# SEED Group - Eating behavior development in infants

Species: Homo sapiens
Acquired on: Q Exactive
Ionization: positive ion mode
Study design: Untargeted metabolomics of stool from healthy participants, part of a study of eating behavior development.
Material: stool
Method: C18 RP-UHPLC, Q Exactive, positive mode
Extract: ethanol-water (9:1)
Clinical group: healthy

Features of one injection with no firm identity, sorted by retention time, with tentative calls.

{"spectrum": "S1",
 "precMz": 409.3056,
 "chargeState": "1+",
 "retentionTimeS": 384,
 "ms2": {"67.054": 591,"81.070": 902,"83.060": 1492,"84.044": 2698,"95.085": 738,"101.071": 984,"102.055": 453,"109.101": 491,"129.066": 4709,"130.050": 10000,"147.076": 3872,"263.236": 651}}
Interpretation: A weak lead: FA 18:2 amide of glutamine, C23H40N2O4, [M+H]+. Confidence 0.54.
Fragment ions: 67.054 = C5H7+ | 81.070 = C6H9+ | 83.060 = C4H7N2+ | 84.044 = C4H6NO+ | 95.085 = C7H11+ | 101.071 = C4H9N2O+ | 102.055 = C4H8NO2+ | 109.101 = C8H13+ | 129.066 = C5H9N2O2+ | 130.050 = C5H8NO3+ | 147.076 = C5H11N2O3+ | 263.236 = C18H31O+

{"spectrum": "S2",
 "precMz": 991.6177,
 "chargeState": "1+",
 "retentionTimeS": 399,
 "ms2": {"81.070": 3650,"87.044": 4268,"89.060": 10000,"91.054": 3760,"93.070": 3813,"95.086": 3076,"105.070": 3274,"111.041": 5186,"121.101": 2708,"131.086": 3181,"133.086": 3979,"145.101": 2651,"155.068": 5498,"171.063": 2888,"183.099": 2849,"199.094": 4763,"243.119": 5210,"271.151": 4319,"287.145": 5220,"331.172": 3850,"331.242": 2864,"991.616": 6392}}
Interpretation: [M+Na]+ of C49H92O18; a weak lead is CCCCCCCCCc1ccc(OCCOCCOCCOCCOCCOCCOCCOCCOCCOCCOCCOCCOCCOCCOCCOCCOCCO)cc1 or something close to it. This ion alone may not settle the call. Confidence 0.52.
Fragment ions: 81.070 = C6H9+ | 87.044 = C4H7O2+ | 89.060 = C4H9O2+ | 91.054 = C7H7+ | 93.070 = C7H9+ | 95.086 = C7H11+ | 105.070 = C8H9+ | 111.041 = C4H8NaO2+ | 121.101 = C9H13+ | 131.086 = C10H11+ | 145.101 = C11H13+ | 155.068 = C6H12NaO3+ | 171.063 = C6H12NaO4+ | 183.099 = C8H16NaO3+ | 199.094 = C8H16NaO4+ | 243.119 = C10H20NaO5+ | 271.151 = C12H24NaO5+ | 287.145 = C12H24NaO6+ | 331.172 = C14H28NaO7+ | 331.242 = C25H31+ | 991.616 = precursor

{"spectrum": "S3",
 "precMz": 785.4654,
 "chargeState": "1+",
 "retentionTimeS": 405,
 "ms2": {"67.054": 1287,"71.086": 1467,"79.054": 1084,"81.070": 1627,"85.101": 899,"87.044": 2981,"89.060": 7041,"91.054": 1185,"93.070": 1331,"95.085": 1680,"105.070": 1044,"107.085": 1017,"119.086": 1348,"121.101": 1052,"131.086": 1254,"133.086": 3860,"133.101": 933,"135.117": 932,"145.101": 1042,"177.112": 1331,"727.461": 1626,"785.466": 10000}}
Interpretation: [M+Na]+ of C39H70O14; a weak lead is CCCCCCCCCc1ccc(OCCOCCOCCOCCOCCOCCOCCOCCOCCOCCOCCOCC(=O)O)cc1 or something close to it. This ion alone may not settle the call. Confidence 0.52.
Fragment ions: 67.054 = C5H7+ | 71.086 = C5H11+ | 79.054 = C6H7+ | 81.070 = C6H9+ | 85.101 = C6H13+ | 87.044 = C4H7O2+ | 89.060 = C4H9O2+ | 91.054 = C7H7+ | 93.070 = C7H9+ | 95.085 = C7H11+ | 105.070 = C8H9+ | 107.085 = C8H11+ | 119.086 = C9H11+ | 121.101 = C9H13+ | 131.086 = C10H11+ | 135.117 = C10H15+ | 145.101 = C11H13+ | 177.112 = C8H17O4+ | 785.466 = precursor

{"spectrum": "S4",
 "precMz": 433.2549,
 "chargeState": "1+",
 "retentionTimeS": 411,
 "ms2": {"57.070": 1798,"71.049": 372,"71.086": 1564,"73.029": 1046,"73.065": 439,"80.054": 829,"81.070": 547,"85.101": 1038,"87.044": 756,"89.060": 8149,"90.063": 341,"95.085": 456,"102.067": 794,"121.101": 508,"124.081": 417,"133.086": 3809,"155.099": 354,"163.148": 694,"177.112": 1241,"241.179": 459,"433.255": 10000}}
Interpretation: Tentative composition C23H38NaO6+. This ion alone may not settle the call. Confidence 0.53.
Fragment ions: 57.070 = C4H9+ | 71.049 = C4H7O+ | 71.086 = C5H11+ | 73.029 = C3H5O2+ | 73.065 = C4H9O+ | 81.070 = C6H9+ | 85.101 = C6H13+ | 87.044 = C4H7O2+ | 95.085 = C7H11+ | 121.101 = C9H13+ | 163.148 = C12H19+ | 241.179 = C14H25O3+ | 433.255 = precursor

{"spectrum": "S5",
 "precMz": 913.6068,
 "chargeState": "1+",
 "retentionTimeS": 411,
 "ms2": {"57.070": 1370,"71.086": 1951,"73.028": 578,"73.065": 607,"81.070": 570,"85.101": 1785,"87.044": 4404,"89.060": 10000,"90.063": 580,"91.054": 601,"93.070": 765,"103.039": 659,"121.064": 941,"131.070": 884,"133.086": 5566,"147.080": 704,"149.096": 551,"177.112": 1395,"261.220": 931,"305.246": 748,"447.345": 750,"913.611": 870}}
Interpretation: C44H90NaO17+; most likely C44H90O17 as [M+Na]+. No structure assigned. This ion alone may not settle the call. Confidence 0.73.
Fragment ions: 57.070 = C4H9+ | 71.086 = C5H11+ | 73.028 = C3H5O2+ | 73.065 = C4H9O+ | 81.070 = C6H9+ | 85.101 = C6H13+ | 87.044 = C4H7O2+ | 89.060 = C4H9O2+ | 91.054 = C7H7+ | 93.070 = C7H9+ | 103.039 = C4H7O3+ | 121.064 = C8H9O+ | 131.070 = C6H11O3+ | 147.080 = C10H11O+ | 149.096 = C10H13O+ | 177.112 = C8H17O4+ | 261.220 = C18H29O+ | 913.611 = precursor

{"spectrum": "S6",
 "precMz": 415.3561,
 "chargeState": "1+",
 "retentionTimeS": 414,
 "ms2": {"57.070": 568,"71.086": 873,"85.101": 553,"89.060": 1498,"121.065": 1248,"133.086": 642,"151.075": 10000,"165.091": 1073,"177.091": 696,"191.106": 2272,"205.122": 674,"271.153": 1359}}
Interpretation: Tentative composition C28H47O2+. Likely class: Prenol lipids. This scan alone may not settle the call. Confidence 0.84.
Fragment ions: 57.070 = C4H9+ | 71.086 = C5H11+ | 85.101 = C6H13+ | 121.065 = C8H9O+ | 151.075 = C9H11O2+ | 165.091 = C10H13O2+ | 177.091 = C11H13O2+ | 191.106 = C12H15O2+ | 205.122 = C13H17O2+
Structure candidates for C28H46O2 [M+H]+, most likely first: CC(C)=CCCC(C)CCCC(C)CCCC1(C)CCc2cc(O)c(C)c(C)c2O1, p=0.20 | CC(C)=CCCC(C)CCCC(C)CCCC1(C)CCc2c(C)c(O)cc(C)c2O1, p=0.09 | other, p=0.71

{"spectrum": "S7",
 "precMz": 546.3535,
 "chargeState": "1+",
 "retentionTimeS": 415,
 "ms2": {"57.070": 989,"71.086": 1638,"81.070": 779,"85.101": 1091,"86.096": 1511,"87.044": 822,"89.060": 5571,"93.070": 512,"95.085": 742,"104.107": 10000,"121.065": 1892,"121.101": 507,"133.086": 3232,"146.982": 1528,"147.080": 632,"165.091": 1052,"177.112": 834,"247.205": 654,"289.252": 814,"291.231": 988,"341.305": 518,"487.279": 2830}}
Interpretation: C26H54NNaO7P+; most likely C26H54NO7P as [M+Na]+. No structure assigned. This scan alone may not settle the call. Confidence 0.80.
Fragment ions: 57.070 = C4H9+ | 71.086 = C5H11+ | 81.070 = C6H9+ | 85.101 = C6H13+ | 86.096 = C5H12N+ | 87.044 = C4H7O2+ | 93.070 = C7H9+ | 95.085 = C7H11+ | 104.107 = C5H14NO+ | 121.065 = C8H9O+ | 121.101 = C9H13+ | 146.982 = C2H5NaO4P+ | 147.080 = C10H11O+ | 165.091 = C10H13O2+ | 247.205 = C17H27O+ | 289.252 = C20H33O+ | 291.231 = C19H31O2+ | 341.305 = C21H41O3+ | 487.279 = C23H45NaO7P+

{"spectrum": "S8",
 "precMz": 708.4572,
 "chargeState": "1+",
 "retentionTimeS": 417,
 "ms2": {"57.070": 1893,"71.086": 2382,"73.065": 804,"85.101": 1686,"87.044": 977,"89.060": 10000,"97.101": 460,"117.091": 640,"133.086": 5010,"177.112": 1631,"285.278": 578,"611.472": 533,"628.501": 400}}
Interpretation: [M+NH4]+ of C32H66O13S; a weak lead is CCCCCCCCCCCCCCOCCOCCOCCOCCOCCOCCOCCOCCOCCOS(=O)(=O)O or something close to it. Likely class: Organic sulfuric acids and derivatives. Confidence 0.52.
Fragment ions: 57.070 = C4H9+ | 71.086 = C5H11+ | 73.065 = C4H9O+ | 85.101 = C6H13+ | 87.044 = C4H7O2+ | 89.060 = C4H9O2+ | 97.101 = C7H13+ | 117.091 = C6H13O2+ | 177.112 = C8H17O4+ | 285.278 = C18H37O2+ | 611.472 = C32H67O10+
Structure candidates for C32H66O13S [M+NH4]+, most likely first: CCCCCCCCCCCCCCOCCOCCOCCOCCOCCOCCOCCOCCOCCOS(=O)(=O)O, p=0.52 | other, p=0.48

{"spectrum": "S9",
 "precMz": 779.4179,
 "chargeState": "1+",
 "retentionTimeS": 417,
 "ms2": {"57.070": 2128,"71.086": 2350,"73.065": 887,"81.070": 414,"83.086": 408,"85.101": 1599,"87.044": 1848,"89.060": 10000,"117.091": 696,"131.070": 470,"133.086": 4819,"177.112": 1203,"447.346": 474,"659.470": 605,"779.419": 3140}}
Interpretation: Small ions: 117.091 C6H13O2+, 89.060 C4H9O2+, 87.044 C4H7O2+, 85.101 C6H13+, 73.065 C4H9O+, 71.086 C5H11+, 57.070 C4H9+. Possible markers: 89.060 (polyethylene glycol unit).

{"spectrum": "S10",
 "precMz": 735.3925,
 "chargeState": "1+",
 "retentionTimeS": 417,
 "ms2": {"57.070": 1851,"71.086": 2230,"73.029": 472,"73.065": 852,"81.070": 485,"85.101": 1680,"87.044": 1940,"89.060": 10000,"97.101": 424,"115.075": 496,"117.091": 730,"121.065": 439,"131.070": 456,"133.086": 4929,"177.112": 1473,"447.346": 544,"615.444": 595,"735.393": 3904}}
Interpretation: Small ions: 117.091 C6H13O2+, 89.060 C4H9O2+, 87.044 C4H7O2+, 85.101 C6H13+, 73.065 C4H9O+, 71.086 C5H11+, 57.070 C4H9+. Possible markers: 89.060 (polyethylene glycol unit). Tentative formulas, best first: C39H59O13+ (score 0.36, explains 96%); C37H60NaO13+ (score 0.10, explains 96%).

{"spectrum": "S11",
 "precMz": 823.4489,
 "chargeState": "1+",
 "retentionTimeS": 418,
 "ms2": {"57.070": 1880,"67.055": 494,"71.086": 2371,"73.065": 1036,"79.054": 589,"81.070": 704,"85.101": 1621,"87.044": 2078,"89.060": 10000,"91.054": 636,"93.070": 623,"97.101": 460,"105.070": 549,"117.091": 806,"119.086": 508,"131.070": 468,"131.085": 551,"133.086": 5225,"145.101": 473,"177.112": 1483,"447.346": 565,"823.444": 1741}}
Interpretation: Small ions: 131.085 C10H11+, 119.086 C9H11+, 117.091 C6H13O2+, 105.070 C8H9+, 93.070 C7H9+, 91.054 C7H7+, 89.060 C4H9O2+, 87.044 C4H7O2+, 85.101 C6H13+, 81.070 C6H9+, 79.054 C6H7+, 73.065 C4H9O+, 71.086 C5H11+, 57.070 C4H9+. Possible markers: 89.060 (polyethylene glycol unit).

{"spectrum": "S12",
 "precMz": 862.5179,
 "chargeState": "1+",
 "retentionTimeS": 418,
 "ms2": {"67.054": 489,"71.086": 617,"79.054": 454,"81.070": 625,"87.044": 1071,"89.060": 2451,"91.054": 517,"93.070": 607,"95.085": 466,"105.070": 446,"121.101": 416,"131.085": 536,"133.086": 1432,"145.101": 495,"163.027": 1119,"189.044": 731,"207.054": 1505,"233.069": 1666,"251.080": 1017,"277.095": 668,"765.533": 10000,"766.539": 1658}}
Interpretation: Tentative composition C40H82NO14P2+. This ion alone may not settle the call.

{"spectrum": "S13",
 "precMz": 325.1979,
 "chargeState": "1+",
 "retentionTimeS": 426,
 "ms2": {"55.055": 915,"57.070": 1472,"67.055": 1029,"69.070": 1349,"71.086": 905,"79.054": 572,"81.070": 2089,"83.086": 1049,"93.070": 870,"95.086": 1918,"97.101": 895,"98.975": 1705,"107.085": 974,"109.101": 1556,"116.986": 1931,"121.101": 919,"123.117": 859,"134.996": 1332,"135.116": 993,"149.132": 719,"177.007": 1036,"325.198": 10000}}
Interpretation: C16H30NaO5+; most likely C16H30O5 as [M+Na]+. No structure assigned. This ion alone may not settle the call. Confidence 0.82.
Fragment ions: 55.055 = C4H7+ | 57.070 = C4H9+ | 67.055 = C5H7+ | 69.070 = C5H9+ | 71.086 = C5H11+ | 79.054 = C6H7+ | 81.070 = C6H9+ | 83.086 = C6H11+ | 93.070 = C7H9+ | 95.086 = C7H11+ | 97.101 = C7H13+ | 107.085 = C8H11+ | 109.101 = C8H13+ | 121.101 = C9H13+ | 123.117 = C9H15+ | 135.116 = C10H15+ | 149.132 = C11H17+ | 325.198 = precursor

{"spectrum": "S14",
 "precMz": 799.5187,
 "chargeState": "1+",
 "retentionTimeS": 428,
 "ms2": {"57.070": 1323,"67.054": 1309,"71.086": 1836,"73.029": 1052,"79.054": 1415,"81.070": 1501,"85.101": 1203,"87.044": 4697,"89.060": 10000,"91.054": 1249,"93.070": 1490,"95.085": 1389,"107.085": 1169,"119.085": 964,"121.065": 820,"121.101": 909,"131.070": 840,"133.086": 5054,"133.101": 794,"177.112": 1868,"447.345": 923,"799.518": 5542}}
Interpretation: Small ions: 131.070 C6H11O3+, 121.101 C9H13+, 121.065 C8H9O+, 119.085 C9H11+, 107.085 C8H11+, 95.085 C7H11+, 93.070 C7H9+, 91.054 C7H7+, 89.060 C4H9O2+, 87.044 C4H7O2+, 85.101 C6H13+, 81.070 C6H9+, 79.054 C6H7+, 73.029 C3H5O2+, 71.086 C5H11+, 67.054 C5H7+, 57.070 C4H9+. Possible markers: 89.060 (polyethylene glycol unit).

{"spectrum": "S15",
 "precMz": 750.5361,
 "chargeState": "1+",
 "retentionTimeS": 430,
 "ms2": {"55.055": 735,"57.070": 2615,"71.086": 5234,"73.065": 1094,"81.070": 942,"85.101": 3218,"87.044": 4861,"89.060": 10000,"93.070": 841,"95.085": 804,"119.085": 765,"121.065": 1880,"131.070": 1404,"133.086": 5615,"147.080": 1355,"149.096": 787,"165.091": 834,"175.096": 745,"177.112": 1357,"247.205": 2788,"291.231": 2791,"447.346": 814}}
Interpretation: Tentative formulas, best first: C39H76NO12+ (score 0.57, explains 97%). Under C39H76NO12+: main product ions: 291.231 C19H31O2+, 247.205 C17H27O+, 177.112 C8H17O4+, 175.096 C8H15O4+, 165.091 C10H13O2+, 149.096 C10H13O+, 147.080 C10H11O+, 131.070 C6H11O3+, 121.065 C8H9O+, 119.085 C9H11+, 95.085 C7H11+, 93.070 C7H9+, 89.060 C4H9O2+, 87.044 C4H7O2+, 85.101 C6H13+, 81.070 C6H9+, 73.065 C4H9O+, 71.086 C5H11+, 57.070 C4H9+, 55.055 C4H7+.
